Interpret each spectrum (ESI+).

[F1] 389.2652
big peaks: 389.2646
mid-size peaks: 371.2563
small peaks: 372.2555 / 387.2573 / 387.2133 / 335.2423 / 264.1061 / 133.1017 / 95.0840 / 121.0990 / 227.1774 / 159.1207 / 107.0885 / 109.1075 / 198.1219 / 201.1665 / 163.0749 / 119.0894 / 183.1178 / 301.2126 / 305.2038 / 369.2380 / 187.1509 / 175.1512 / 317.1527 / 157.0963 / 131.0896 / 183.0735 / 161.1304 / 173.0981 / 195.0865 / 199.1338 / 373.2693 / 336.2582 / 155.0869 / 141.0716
Best ion formula, uncertain: C24H37O4+. A better scan would help confirm this. It comes off at 5.5 min.
Peaks:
m/z 95.0840 C7H11+
m/z 133.1017 C10H13+
m/z 155.0869 C12H11+
m/z 163.0749 C10H11O2+
m/z 183.1178 C14H15+
m/z 199.1338 C11H19O3+
m/z 227.1774 C17H23+
m/z 371.2563 C24H35O3+

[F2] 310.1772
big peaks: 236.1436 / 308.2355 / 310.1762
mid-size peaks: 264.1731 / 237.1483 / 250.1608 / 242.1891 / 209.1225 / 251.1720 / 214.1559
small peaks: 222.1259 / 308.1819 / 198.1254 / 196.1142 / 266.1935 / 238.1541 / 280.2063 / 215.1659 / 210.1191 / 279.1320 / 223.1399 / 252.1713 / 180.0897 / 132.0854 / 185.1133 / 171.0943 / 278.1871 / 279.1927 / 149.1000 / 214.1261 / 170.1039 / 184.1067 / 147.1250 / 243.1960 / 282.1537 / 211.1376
[M+Na]+ of C18H25NO2; best candidate, uncertain: Allylprodine, C=CCC1CN(C)CCC1(OC(=O)CC)c1ccccc1. It comes off at 5.7 min.
Possible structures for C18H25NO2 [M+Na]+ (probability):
Allylprodine, C=CCC1CN(C)CCC1(OC(=O)CC)c1ccccc1, p=0.56
not listed, p=0.44
Peaks:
m/z 198.1254 C12H17NNa+
m/z 214.1559 C13H21NNa+
m/z 236.1436 C17H18N+
m/z 250.1608 C18H20N+
m/z 252.1713 C16H23NNa+
m/z 264.1731 C17H23NNa+
m/z 310.1762 C18H25NNaO2+ (precursor)

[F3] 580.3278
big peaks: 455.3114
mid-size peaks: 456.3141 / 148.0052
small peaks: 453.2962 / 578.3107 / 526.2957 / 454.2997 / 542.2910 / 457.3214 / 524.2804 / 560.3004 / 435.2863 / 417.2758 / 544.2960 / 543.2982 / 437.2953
Ion C29H51NNaO7S+, likely [M+Na]+ of C29H51NO7S; structure open. It comes off at 4.7 min.
Possible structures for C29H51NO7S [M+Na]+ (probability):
CC(CCCC(C)C1CCC2C3C(O)CC4CC(O)CCC4(C)C3CC(O)C12C)C(=O)NCCS(=O)(=O)O, p=0.06
CC(CCCC(C)C1C(O)CC2C3C(O)CC4CC(O)CCC4(C)C3CCC21C)C(=O)NCCS(=O)(=O)O (in silico), p=0.04
CC(CCC(O)C(C)C1CCC2C3CCC4CC(O)CCC4(C)C3CC(O)C12C)C(=O)NCCS(=O)(=O)O (in silico), p=0.03
not listed, p=0.87

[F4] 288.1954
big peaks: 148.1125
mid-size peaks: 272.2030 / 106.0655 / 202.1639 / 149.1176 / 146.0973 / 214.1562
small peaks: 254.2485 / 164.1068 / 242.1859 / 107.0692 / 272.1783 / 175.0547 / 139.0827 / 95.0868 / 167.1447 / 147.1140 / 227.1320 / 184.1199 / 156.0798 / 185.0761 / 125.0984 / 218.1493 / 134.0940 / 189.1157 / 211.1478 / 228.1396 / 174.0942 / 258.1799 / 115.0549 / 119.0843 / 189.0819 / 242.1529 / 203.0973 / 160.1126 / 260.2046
Best ion formula, uncertain: C18H26NO2+. It comes off at 6.1 min.
Peaks:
m/z 95.0868 C7H11+
m/z 106.0655 C7H8N+
m/z 115.0549 C9H7+
m/z 119.0843 C9H11+
m/z 146.0973 C10H12N+
m/z 148.1125 C10H14N+
m/z 156.0798 C11H10N+
m/z 160.1126 C11H14N+
m/z 164.1068 C10H14NO+
m/z 211.1478 C16H19+
m/z 228.1396 C15H18NO+
m/z 242.1529 C16H20NO+

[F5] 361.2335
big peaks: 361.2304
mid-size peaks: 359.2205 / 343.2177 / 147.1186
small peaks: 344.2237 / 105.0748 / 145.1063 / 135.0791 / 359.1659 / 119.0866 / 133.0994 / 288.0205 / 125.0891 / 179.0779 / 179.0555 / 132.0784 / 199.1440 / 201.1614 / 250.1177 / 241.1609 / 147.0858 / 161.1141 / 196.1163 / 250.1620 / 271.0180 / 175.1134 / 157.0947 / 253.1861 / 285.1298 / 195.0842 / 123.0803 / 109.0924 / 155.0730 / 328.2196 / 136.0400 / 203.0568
Best ion formula, uncertain: C20H34NaO4+. Another ion of the same compound would help confirm this. It comes off at 5.1 min.

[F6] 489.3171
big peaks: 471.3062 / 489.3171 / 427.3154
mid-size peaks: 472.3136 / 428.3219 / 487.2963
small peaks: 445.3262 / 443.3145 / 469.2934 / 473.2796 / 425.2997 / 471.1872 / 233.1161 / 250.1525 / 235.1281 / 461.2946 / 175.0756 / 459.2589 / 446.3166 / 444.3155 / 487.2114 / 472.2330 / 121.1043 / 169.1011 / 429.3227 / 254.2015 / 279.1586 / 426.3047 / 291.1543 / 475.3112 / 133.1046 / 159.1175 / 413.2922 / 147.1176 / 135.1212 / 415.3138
Ion C27H46NaO6+, likely [M+Na]+ of C27H46O6; structure open. Class: Steroids and steroid derivatives. It comes off at 5.1 min.
Possible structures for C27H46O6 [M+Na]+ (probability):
CC(CCC(O)C(C)C(=O)O)C1CCC2C3C(O)CC4CC(O)CCC4(C)C3CC(O)C12C, p=0.07
CC(CCCC(C)(O)C(=O)O)C1CCC2C3C(O)CC4CC(O)CCC4(C)C3CC(O)C12C, p=0.05
not listed, p=0.88
Peaks:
m/z 425.2997 C26H42NaO3+
m/z 427.3154 C26H44NaO3+
m/z 443.3145 C26H44NaO4+
m/z 445.3262 C26H46NaO4+
m/z 471.3062 C27H44NaO5+
m/z 489.3171 C27H46NaO6+ (precursor)

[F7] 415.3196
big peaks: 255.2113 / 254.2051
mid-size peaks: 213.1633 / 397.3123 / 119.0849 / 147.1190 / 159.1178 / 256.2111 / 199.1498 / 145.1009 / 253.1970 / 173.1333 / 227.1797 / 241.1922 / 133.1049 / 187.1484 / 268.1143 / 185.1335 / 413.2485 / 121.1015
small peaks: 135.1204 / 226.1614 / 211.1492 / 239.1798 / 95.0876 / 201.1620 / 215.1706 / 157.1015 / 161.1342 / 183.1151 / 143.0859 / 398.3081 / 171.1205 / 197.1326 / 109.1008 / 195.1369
Ion C27H43O3+, likely [M+H-2H2O]+ of C27H46O5; structure open. Class: Steroids and steroid derivatives. It comes off at 5.5 min.
Possible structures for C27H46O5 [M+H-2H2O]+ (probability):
CC(CCCC(C)C1C(O)CC2C3C(O)CC4CC(O)CCC4(C)C3CCC21C)C(=O)O, p=0.28
trihydroxycholestanoic acid, CC(CCCC(C)C1CCC2C3C(O)CC4CC(O)CCC4(C)C3CC(O)C12C)C(=O)O, p=0.11
CC(CCCC(C)C1CC(O)C2C3C(O)CC4CC(O)CCC4(C)C3CCC12C)C(=O)O, p=0.05
1beta,3alpha,7alpha-trihydroxy-5beta-cholestan-26-oic acid, CC(CCCC(C)C1CCC2C3C(O)CC4CC(O)CC(O)C4(C)C3CCC12C)C(=O)O, p=0.03
not listed, p=0.53
Peaks:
m/z 109.1008 C8H13+
m/z 119.0849 C9H11+
m/z 121.1015 C9H13+
m/z 143.0859 C11H11+
m/z 145.1009 C11H13+
m/z 157.1015 C12H13+
m/z 159.1178 C12H15+
m/z 173.1333 C13H17+
m/z 183.1151 C14H15+
m/z 185.1335 C14H17+
m/z 187.1484 C14H19+
m/z 195.1369 C12H19O2+
m/z 197.1326 C15H17+
m/z 201.1620 C15H21+
m/z 211.1492 C16H19+
m/z 213.1633 C16H21+
m/z 227.1797 C17H23+
m/z 239.1798 C18H23+
m/z 253.1970 C19H25+
m/z 255.2113 C19H27+
m/z 397.3123 C27H41O2+

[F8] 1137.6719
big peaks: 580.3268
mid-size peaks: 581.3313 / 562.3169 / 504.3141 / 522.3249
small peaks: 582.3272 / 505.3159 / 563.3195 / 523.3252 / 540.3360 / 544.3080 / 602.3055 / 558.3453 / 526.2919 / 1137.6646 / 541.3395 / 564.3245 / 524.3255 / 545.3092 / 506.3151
Best ion formula, uncertain: C58H102N2NaO14S2+. Much of the strong signal is not assigned to this ion. It comes off at 4.9 min.

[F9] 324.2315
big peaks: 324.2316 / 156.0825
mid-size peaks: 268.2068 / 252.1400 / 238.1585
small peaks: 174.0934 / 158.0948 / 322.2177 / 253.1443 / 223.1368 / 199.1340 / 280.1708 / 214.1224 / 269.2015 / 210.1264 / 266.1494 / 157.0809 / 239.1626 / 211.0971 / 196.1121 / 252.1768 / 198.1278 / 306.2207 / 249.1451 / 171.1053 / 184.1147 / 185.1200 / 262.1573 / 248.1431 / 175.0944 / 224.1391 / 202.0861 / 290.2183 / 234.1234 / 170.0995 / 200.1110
Best ion formula, uncertain: C22H30NO+. It comes off at 4.6 min.
Peaks:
m/z 158.0948 C11H12N+
m/z 196.1121 C14H14N+
m/z 198.1278 C14H16N+
m/z 210.1264 C15H16N+
m/z 214.1224 C14H16NO+
m/z 238.1585 C17H20N+
m/z 252.1400 C17H18NO+
m/z 262.1573 C19H20N+
m/z 268.2068 C19H26N+
m/z 280.1708 C19H22NO+
m/z 306.2207 C22H28N+
m/z 324.2316 C22H30NO+ (precursor)

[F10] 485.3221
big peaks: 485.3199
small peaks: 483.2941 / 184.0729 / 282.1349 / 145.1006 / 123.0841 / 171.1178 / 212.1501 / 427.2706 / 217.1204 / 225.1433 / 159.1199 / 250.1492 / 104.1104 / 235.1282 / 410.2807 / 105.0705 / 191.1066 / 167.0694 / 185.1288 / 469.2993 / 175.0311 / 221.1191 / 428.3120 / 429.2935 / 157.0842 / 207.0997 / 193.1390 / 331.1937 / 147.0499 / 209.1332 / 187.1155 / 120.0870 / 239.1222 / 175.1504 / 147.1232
Small ions: 147.1232 C5H15N4O+, 105.0705 C8H9+. It comes off at 5.9 min.

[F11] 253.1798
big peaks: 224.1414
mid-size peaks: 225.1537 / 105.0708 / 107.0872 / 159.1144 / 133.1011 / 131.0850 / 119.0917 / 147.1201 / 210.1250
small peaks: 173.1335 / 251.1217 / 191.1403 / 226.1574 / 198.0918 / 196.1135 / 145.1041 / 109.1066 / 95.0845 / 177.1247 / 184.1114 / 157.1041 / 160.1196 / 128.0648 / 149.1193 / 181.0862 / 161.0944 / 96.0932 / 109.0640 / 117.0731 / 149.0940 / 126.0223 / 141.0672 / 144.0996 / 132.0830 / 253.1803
Best ion formula, uncertain: C15H25O3+. Much of the strong signal is not assigned to this ion. It comes off at 4.6 min.

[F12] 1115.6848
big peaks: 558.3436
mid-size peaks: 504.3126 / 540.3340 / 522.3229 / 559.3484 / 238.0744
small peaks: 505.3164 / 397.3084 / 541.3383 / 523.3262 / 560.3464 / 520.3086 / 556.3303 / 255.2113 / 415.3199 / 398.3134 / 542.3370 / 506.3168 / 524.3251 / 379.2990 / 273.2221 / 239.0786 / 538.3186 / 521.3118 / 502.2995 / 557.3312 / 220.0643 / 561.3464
Best ion formula, uncertain: C58H103N2O14S2+. Much of the strong signal is not assigned to this ion. It comes off at 4.7 min.

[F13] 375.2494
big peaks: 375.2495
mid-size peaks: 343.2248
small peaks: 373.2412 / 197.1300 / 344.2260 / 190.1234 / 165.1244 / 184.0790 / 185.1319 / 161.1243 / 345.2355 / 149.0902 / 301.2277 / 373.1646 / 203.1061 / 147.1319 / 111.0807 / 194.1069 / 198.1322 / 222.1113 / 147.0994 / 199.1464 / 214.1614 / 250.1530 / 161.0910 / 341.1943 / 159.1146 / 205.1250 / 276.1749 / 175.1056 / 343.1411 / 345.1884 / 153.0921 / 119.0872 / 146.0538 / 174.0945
Best ion formula, uncertain: C21H36NaO4+. Another ion of the same compound would help confirm this. It comes off at 5.9 min.
Peaks:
m/z 111.0807 C7H11O+
m/z 153.0921 C9H13O2+
m/z 165.1244 C9H18NaO+
m/z 185.1319 C14H17+
m/z 203.1061 C13H15O2+
m/z 343.2248 C20H32NaO3+
m/z 375.2495 C21H36NaO4+ (precursor)

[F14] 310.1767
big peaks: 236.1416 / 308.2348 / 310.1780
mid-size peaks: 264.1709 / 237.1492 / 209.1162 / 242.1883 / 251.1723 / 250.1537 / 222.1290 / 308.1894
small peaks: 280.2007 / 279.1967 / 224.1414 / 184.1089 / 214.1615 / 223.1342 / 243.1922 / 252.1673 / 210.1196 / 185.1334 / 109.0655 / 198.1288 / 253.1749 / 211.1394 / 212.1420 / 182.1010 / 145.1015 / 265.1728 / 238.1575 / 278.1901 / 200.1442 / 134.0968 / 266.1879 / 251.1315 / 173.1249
[M+Na]+ of C18H25NO2; best candidate, uncertain: Allylprodine, C=CCC1CN(C)CCC1(OC(=O)CC)c1ccccc1. It comes off at 5.7 min.
Possible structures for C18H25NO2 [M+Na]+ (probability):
Allylprodine, C=CCC1CN(C)CCC1(OC(=O)CC)c1ccccc1, p=0.56
not listed, p=0.44
Peaks:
m/z 109.0655 C7H9O+
m/z 134.0968 C9H12N+
m/z 145.1015 C11H13+
m/z 184.1089 C11H15NNa+
m/z 185.1334 C14H17+
m/z 198.1288 C14H16N+
m/z 200.1442 C14H18N+
m/z 222.1290 C16H16N+
m/z 264.1709 C17H23NNa+
m/z 266.1879 C17H25NNa+
m/z 310.1780 C18H25NNaO2+ (precursor)

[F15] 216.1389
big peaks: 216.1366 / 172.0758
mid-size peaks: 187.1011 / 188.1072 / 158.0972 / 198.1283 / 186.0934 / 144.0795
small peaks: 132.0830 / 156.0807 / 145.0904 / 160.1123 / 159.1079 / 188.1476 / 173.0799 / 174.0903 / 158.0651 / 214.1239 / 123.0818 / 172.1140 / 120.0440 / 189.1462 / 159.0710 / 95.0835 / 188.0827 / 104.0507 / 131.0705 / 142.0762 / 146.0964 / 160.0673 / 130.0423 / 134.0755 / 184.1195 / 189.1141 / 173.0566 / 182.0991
Ion C14H18NO+, likely [M+H]+ of C14H17NO; structure open. A better scan would help confirm this. It comes off at 5.0 min.
Peaks:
m/z 104.0507 C7H6N+
m/z 120.0440 C7H6NO+
m/z 123.0818 C8H11O+
m/z 144.0795 C10H10N+
m/z 156.0807 C11H10N+
m/z 158.0972 C11H12N+
m/z 160.1123 C11H14N+
m/z 172.0758 C11H10NO+
m/z 174.0903 C11H12NO+
m/z 188.1072 C12H14NO+
m/z 198.1283 C14H16N+
m/z 216.1366 C14H18NO+ (precursor)

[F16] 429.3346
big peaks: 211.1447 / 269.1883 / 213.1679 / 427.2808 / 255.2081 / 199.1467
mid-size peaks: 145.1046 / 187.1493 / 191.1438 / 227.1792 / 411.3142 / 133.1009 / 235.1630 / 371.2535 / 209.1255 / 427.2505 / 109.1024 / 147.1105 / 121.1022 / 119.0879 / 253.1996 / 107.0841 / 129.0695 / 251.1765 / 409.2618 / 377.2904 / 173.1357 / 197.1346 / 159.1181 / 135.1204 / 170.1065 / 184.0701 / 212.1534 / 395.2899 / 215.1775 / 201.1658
Best ion formula, uncertain: C28H45O3+. Much of the strong signal is not assigned to this ion. It comes off at 6.0 min.

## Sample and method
Source given for the study: animalia
Acquired on: maXis
Preparation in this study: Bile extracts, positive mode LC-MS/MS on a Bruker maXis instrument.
Method: positive mode LC-MS/MS, maXis
Material: bile
Study: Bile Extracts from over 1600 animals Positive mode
